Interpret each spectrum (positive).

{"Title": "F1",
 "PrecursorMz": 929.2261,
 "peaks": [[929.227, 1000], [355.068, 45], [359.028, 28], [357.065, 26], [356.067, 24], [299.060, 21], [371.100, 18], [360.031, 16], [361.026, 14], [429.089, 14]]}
Likely siloxane background ion. tR 9.8 min.

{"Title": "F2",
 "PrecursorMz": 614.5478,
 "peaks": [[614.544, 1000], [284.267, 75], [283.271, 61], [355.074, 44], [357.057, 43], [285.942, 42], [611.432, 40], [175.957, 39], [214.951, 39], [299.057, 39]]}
Ion formula probably C38H73NNaO3+. Another ion of the same compound would help confirm this. tR 10.0 min.

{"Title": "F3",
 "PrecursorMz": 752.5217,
 "peaks": [[184.073, 1000, "C5H15NO4P+"], [146.981, 892], [685.432, 438], [569.451, 325], [752.520, 298, "precursor"], [693.443, 243, "C39H66O8P+ (loss of C3H9N)"], [686.445, 213], [547.472, 211, "C35H63O4+"], [573.489, 142, "C37H65O4+"], [570.449, 141]]}
Ion formula probably C42H75NO8P+. tR 9.9 min.

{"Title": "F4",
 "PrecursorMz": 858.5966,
 "peaks": [[146.982, 1000], [675.523, 664], [799.531, 379, "C45H77NaO8P+ (loss of C3H9N)"], [676.530, 334], [858.605, 272, "precursor"], [184.070, 162], [672.493, 154], [671.496, 136], [800.526, 130, "C44H76NNaO8P+ (loss of C4H10)"], [653.542, 129]]}
Ion formula probably C48H86NNaO8P+. Likely class: Glycerophospholipids. tR 10.1 min.

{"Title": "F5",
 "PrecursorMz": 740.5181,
 "peaks": [[146.980, 1000], [535.467, 431], [557.452, 424], [681.448, 344, "C38H66O8P+ (loss of C3H9N)"], [184.076, 285, "C12H10NO+"], [740.513, 239, "precursor"], [681.409, 209], [313.275, 204, "C19H37O3+"], [672.617, 192], [599.502, 182, "C39H67O4+"]]}
Ion formula probably C41H75NO8P+. Likely class: Glycerophospholipids. tR 10.0 min.

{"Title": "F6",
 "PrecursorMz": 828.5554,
 "peaks": [[146.982, 1000], [645.470, 296], [646.489, 286, "C37H70NNaO4P+"], [649.523, 286], [769.467, 206], [828.560, 198, "precursor"], [773.500, 195], [184.075, 168, "C12H10NO+"], [647.492, 99], [649.447, 96]]}
Ion formula probably C46H80NNaO8P+. Likely class: Glycerophospholipids. This scan alone may not settle the call. tR 9.7 min.

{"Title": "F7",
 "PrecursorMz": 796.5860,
 "peaks": [[184.072, 1000, "C5H15NO4P+"], [146.980, 199], [782.571, 171, "C44H81NO8P+ (loss of CH2)"], [749.516, 109], [794.568, 97], [723.502, 76, "C41H72O8P+ (loss of C4H11N)"], [164.012, 76], [782.515, 69], [625.503, 66], [783.561, 65]]}
Ion C45H83NO8P+, likely [M+H]+ of C45H82NO8P; structure open. Likely class: Glycerophospholipids. tR 10.2 min.

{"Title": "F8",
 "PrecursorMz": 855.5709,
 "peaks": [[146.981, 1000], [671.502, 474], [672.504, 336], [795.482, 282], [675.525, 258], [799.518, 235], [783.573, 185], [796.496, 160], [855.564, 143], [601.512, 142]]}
Ion formula probably C48H82NNaO8P+. What was isolated is the M+1 isotope of that ion. tR 10.3 min.

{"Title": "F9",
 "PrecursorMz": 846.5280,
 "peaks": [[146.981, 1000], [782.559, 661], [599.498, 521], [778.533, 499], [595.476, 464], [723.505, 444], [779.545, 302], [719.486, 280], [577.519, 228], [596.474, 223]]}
Ion formula probably C45H78NNaO10P+. Another ion of the same compound would help confirm this. tR 10.3 min.

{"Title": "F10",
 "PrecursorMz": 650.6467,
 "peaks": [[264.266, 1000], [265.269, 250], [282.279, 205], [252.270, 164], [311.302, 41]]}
Ion formula probably C42H84NO3+. This scan alone may not settle the call. Much of the strong signal is not assigned to this ion. tR 9.7 min.

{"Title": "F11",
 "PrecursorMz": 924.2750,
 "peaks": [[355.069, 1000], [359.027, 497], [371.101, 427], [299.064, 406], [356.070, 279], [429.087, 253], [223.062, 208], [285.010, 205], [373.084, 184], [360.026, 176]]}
Likely siloxane background ion. tR 9.8 min.

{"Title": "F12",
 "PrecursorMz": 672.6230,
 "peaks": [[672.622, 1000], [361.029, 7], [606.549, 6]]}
The ion is C42H83NNaO3+. Another ion of the same compound would help confirm this. tR 9.6 min.

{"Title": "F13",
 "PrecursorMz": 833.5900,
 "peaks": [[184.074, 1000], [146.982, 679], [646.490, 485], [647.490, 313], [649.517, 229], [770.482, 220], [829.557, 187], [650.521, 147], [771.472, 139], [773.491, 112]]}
Likely the lipid PC 40:7 (C48H82NO8P, [M+H]+). What was isolated is the M+1 isotope of that ion. tR 10.2 min.

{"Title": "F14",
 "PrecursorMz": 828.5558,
 "peaks": [[146.982, 1000], [645.484, 561], [184.076, 502, "C12H10NO+"], [649.520, 449], [769.469, 387], [773.502, 312, "C43H75NaO8P+ (loss of C3H5N)"], [646.490, 271], [623.489, 148], [627.541, 105], [771.502, 102]]}
Ion formula probably C46H80NNaO8P+. This scan alone may not settle the call. tR 9.7 min.

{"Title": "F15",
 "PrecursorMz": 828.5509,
 "peaks": [[146.982, 1000], [645.486, 832], [769.479, 487, "C43H71NaO8P+ (loss of C3H9N)"], [646.493, 458], [828.550, 380, "precursor"], [770.462, 242], [623.501, 186], [184.073, 185], [647.496, 181], [649.515, 164]]}
The ion is C46H80NNaO8P+. Likely class: Glycerophospholipids. This scan alone may not settle the call. tR 9.9 min.

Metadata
Source given for the study: animalia
MS platform: maXis
Preparation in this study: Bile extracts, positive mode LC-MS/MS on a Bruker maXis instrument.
Material: bile
Method: positive mode LC-MS/MS, maXis
Data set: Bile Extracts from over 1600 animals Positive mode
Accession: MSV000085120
